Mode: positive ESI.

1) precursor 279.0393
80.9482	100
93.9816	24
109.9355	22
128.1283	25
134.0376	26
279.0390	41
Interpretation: Reads as inorganic or metal-containing ion. It comes off at 4.1 min.

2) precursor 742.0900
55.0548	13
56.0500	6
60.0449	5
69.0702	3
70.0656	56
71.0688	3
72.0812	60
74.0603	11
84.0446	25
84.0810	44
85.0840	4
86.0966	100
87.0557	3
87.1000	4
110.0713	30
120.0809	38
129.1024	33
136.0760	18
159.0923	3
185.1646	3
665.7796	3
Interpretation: Not annotated. It comes off at 4.5 min.

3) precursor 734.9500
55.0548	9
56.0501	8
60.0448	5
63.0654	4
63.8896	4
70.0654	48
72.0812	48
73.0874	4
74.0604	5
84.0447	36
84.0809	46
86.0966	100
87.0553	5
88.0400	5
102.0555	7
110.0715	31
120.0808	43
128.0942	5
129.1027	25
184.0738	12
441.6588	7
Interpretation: No confident match or formula. It comes off at 4.8 min.

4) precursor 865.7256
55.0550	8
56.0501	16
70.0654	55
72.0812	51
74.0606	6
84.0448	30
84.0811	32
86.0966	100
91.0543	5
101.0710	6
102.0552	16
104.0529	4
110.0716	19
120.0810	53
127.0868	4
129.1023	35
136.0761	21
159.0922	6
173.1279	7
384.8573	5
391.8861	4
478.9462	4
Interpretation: No confident match or formula. It comes off at 5.1 min.

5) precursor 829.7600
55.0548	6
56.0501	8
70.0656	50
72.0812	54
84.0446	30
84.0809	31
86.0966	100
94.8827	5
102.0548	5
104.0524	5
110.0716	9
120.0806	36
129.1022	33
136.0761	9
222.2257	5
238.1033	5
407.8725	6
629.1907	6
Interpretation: Unknown. It comes off at 5.5 min.

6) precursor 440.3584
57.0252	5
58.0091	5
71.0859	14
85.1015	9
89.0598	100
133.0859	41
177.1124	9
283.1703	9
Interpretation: Tentatively CCCCCCCCCCOCCOCCOCCOCCOCCOCCO or a related isomer (C22H46O7, [M+NH4]+). Likely class: Organooxygen compounds. It comes off at 6.3 min.
Possible structures for C22H46O7 [M+NH4]+ (probability): CCCCCCCCCCOCCOCCOCCOCCOCCOCCO: 0.61; CC(C)CCCCCCCOCCOCCOCCOCCOCCOCCO: 0.06; none of these: 0.33

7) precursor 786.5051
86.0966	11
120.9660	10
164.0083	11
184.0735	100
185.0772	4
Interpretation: Ion formula probably C43H74NNaO8P+. Likely class: Glycerophospholipids. It comes off at 8.2 min.

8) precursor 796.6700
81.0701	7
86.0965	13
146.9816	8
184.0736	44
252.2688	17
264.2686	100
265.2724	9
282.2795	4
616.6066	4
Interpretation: Unknown. It comes off at 8.5 min.

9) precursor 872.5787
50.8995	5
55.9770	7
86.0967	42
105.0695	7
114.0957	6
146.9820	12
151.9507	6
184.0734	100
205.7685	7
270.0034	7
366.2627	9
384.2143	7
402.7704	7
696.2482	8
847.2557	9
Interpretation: No confident match or formula. It comes off at 9.0 min.

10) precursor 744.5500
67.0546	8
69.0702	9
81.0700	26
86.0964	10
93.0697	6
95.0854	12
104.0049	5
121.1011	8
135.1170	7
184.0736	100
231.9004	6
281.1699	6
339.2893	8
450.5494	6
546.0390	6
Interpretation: Unassigned. It comes off at 9.3 min.

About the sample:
MS platform: Q Exactive
Run details: run type: blank
Project: ABX 3D Mouse Plates 22-28
Accession: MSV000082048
